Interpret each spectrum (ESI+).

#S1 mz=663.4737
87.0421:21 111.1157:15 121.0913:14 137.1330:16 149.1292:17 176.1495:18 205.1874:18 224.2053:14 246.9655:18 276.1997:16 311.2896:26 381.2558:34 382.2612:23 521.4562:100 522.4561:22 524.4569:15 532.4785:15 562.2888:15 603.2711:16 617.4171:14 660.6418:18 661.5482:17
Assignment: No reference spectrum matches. No confident formula. Neutral losses: C2H8NO4P to 522.4561. By mass alone: 137.1330 C10H17+, 111.1157 C8H15+. RT 11.6 min.

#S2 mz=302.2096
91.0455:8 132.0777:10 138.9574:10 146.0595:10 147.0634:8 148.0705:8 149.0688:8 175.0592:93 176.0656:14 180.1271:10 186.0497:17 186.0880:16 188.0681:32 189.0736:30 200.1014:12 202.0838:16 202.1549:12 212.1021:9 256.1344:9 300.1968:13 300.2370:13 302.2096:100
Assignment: Best ion formula, uncertain: C19H28NO2+. Much of the strong signal is not assigned to this ion. RT 8.7 min.

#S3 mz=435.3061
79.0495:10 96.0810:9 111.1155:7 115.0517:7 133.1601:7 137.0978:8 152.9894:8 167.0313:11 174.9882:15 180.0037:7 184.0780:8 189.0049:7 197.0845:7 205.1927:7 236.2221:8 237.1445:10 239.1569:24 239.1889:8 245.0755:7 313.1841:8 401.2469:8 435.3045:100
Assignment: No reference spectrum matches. No confident formula. By mass alone: 111.1155 C8H15+, 96.0810 C6H10N+. RT 8.9 min.

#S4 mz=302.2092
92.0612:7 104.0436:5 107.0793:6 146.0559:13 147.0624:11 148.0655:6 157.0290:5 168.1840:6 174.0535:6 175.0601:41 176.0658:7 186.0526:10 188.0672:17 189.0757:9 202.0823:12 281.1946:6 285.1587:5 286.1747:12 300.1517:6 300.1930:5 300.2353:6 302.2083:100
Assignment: Best ion formula, uncertain: C19H28NO2+. Much of the strong signal is not assigned to this ion. RT 8.2 min.

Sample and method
Source given for the study: Homo sapiens
MS platform: maXis
Preparation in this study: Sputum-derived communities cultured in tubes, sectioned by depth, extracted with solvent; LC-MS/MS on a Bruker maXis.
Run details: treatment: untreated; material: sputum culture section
Title: 3D WinCF Tubes
